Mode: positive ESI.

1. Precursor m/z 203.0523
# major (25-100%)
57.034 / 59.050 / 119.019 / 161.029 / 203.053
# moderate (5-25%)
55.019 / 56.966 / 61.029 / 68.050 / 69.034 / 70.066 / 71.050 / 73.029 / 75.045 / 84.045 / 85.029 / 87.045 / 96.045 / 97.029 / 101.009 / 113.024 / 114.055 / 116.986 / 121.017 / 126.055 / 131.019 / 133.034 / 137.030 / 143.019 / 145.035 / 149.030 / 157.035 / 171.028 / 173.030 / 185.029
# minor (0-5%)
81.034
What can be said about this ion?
Small ions: 126.055 C6H8NO2+. CE 27.5.

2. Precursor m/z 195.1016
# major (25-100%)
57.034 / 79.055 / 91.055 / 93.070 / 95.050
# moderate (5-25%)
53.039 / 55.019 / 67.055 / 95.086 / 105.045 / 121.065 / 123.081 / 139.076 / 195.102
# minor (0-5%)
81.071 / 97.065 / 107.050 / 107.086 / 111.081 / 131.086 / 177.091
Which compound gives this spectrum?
Ion C11H15O3+, likely [M+H]+ of C11H14O3; structure open. CE 27.5.

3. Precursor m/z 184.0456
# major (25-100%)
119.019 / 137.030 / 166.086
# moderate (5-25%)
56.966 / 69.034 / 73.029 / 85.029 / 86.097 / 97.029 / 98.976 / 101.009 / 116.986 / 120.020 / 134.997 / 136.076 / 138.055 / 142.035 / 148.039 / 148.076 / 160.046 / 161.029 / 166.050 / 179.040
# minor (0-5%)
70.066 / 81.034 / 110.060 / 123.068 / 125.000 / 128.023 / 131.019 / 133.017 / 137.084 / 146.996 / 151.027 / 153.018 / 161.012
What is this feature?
Precursor loses C2H2O to 142.035. CE 27.5.

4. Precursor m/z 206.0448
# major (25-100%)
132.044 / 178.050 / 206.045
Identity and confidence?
Precursor loses CO to 178.050, C2H2O3 to 132.044. [M+H]+ of C10H7NO4; best candidate, uncertain: xanthurenic acid, O=C(O)c1cc(O)c2cccc(O)c2n1. Class: Quinolines and derivatives. CE 27.5.
Chance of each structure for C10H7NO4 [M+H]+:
xanthurenic acid, O=C(O)c1cc(O)c2cccc(O)c2n1 0.52
6-hydroxykynurenic acid, O=C(O)c1cc(=O)c2cc(O)ccc2[nH]1 0.04
something else 0.44

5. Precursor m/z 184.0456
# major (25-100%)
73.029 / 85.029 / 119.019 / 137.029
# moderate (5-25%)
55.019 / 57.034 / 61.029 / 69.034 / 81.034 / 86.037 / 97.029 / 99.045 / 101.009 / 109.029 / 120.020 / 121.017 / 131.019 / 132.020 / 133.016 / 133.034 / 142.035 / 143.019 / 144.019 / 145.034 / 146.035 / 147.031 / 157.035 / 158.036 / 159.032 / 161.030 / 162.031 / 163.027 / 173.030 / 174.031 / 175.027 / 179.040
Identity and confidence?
Unassigned. CE 27.5.

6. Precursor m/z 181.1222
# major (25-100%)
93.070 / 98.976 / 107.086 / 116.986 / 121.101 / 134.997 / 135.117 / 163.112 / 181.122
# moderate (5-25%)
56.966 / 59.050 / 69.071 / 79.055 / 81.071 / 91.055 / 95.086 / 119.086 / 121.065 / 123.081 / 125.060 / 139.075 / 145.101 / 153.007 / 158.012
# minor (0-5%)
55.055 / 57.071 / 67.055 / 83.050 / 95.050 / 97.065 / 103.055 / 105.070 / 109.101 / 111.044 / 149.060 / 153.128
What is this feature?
Precursor loses H2O to 163.112, 2 H2O to 145.101, CH2O2 to 135.117, C2H4O2 to 121.101. Likely Dihydroactinidiolide, CC1(C)CCCC2(C)OC(=O)C=C12 (C11H16O2, [M+H]+). Class: Benzofurans. CE 27.5.
Chance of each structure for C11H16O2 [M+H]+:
Dihydroactinidiolide, CC1(C)CCCC2(C)OC(=O)C=C12 0.79
something else 0.21

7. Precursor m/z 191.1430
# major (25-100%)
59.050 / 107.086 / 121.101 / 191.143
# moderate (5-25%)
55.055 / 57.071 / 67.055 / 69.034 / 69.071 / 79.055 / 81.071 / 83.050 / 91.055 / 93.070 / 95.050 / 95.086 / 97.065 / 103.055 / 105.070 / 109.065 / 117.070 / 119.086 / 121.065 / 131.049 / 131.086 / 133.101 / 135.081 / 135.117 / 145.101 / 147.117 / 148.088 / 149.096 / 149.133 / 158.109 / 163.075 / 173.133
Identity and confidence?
Precursor loses H2O to 173.133, C3H6 to 149.096, C2H6O to 145.101, C4H8 to 135.081. Small ions: 173.133 C13H17+, 135.081 C9H11O+, 131.086 C10H11+, 121.101 C9H13+, 121.065 C8H9O+, 107.086 C8H11+, 105.070 C8H9+, 93.070 C7H9+. CE 27.5.

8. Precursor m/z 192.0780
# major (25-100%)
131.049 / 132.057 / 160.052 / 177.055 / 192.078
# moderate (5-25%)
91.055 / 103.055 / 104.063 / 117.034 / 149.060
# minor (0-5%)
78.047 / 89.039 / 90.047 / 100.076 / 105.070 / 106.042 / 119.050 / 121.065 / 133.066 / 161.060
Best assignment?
Precursor loses CH4O to 160.052, C2H4O2 to 132.057. Small ions: 103.055 C8H7+. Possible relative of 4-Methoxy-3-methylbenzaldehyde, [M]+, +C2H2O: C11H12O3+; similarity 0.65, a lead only. CE 27.5.

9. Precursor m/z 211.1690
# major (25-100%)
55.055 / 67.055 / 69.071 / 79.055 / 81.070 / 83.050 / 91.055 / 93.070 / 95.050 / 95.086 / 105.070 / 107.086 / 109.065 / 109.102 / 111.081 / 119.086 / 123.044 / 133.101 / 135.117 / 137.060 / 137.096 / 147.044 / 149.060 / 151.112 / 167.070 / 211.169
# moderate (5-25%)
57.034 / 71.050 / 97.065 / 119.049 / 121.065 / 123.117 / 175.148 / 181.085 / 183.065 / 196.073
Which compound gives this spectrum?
Precursor loses 2 H2O to 175.148. Ion C13H23O2+, likely [M+H]+ of C13H22O2; structure open. CE 27.5.

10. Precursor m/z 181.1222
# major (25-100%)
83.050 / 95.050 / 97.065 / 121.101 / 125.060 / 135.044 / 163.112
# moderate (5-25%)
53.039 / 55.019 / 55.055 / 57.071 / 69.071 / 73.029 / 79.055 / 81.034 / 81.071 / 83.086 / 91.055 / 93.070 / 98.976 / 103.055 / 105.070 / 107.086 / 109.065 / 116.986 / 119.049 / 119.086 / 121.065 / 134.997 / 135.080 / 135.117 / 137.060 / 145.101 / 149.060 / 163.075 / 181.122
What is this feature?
Precursor loses H2O to 163.112, 2 H2O to 145.101, C4H8 to 125.060, C2H4O2 to 121.101. Ion C11H17O2+, likely [M+H]+ of C11H16O2; structure open. CE 27.5.

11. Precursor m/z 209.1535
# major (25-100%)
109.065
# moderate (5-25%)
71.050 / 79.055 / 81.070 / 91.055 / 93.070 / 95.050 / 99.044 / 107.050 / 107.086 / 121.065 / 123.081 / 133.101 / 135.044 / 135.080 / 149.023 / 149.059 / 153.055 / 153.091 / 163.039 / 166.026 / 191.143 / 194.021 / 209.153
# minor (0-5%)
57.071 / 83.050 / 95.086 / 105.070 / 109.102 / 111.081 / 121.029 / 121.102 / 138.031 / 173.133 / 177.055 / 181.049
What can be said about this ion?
Precursor loses C4H8 to 153.091. Ion C13H21O2+, likely [M+H]+ of C13H20O2; structure open. CE 27.5.

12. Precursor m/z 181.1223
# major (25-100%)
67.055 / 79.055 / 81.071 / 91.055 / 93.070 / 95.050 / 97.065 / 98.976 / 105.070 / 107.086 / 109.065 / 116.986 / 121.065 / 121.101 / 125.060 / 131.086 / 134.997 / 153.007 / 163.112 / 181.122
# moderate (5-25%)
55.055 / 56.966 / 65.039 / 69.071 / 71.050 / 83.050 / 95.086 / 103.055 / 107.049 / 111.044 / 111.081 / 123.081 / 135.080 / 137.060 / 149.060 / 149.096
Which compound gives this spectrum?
Precursor loses H2O to 163.112, C2H6O to 135.080, C4H8 to 125.060, C2H4O2 to 121.101. Small ions: 163.112 C11H15O+, 121.101 C9H13+, 121.065 C8H9O+, 105.070 C8H9+, 97.065 C6H9O+, 95.050 C6H7O+, 93.070 C7H9+, 91.055 C7H7+. CE 27.5.

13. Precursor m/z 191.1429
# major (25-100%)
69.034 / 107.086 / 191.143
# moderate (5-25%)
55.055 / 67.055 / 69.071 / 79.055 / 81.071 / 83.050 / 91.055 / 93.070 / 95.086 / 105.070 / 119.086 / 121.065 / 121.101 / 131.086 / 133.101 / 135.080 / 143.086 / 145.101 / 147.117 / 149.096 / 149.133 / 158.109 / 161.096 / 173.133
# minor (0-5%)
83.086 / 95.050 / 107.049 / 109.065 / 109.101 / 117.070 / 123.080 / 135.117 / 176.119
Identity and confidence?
Precursor loses H2O to 173.133, C3H6 to 149.096, C2H6O to 145.101, C4H8 to 135.080. Ion C13H19O+, likely [M+H]+ of C13H18O; structure open. Class: Organooxygen compounds. CE 27.5.
Chance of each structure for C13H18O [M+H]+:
4-[(E)-but-2-enylidene]-3,5,5-trimethylcyclohex-2-en-1-one, CC=CC=C1C(C)=CC(=O)CC1(C)C 0.28
Damascenone, CC=CC(=O)C1=C(C)C=CCC1(C)C 0.26
1,5,9-trimethylbicyclo[4.3.1]deca-4,8-dien-3-one, CC1=CC(=O)CC2(C)CC1CC=C2C 0.04
4,8,8a-trimethyl-1,4a,5,6-tetrahydronaphthalen-2-one, CC1=CC(=O)CC2(C)C(C)=CCCC12 0.04
5,5,7-trimethyl-3,4,4a,6-tetrahydronaphthalen-2-one, CC1=CC2=CC(=O)CCC2C(C)(C)C1 0.03
something else 0.35

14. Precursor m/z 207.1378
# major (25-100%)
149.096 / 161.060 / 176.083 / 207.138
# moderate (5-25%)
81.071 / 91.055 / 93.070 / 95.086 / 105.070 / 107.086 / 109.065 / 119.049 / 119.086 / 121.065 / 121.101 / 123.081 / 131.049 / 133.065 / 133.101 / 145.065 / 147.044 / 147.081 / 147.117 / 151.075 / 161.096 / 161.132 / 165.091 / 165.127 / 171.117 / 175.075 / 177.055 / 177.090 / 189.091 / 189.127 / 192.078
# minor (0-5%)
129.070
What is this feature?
Precursor loses H2O to 189.127, CH2O2 to 161.132, C4H8 to 151.075, C2H4O2 to 147.117. The ion is C13H19O2+. CE 27.5.

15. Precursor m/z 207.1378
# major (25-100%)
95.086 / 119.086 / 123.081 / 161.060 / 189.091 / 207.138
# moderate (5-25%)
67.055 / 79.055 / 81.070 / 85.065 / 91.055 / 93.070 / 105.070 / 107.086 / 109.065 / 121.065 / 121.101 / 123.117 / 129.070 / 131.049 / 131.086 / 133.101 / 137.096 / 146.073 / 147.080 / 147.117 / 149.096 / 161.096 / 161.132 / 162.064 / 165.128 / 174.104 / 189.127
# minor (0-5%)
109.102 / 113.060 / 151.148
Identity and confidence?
Precursor loses H2O to 189.127, CH2O2 to 161.132, C2H6O to 161.096, C2H4O2 to 147.117. The ion is C13H19O2+. CE 27.5.

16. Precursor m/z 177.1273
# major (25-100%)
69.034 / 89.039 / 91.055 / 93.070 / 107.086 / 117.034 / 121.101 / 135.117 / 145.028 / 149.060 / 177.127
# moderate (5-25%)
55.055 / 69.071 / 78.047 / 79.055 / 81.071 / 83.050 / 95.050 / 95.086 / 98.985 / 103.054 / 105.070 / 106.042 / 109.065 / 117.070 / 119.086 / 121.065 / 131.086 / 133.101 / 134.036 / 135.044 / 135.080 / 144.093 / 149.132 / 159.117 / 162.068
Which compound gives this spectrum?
Precursor loses H2O to 159.117, C2H2O to 135.117, C3H6 to 135.080, C4H8 to 121.065. The ion is C12H17O+. CE 27.5.

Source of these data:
Organism listed for the study: Triadica sebifera
Acquired on: Q Exactive
Dataset: Reference metabolome of Triadica sebifera, several tissues, redundant spectra removed
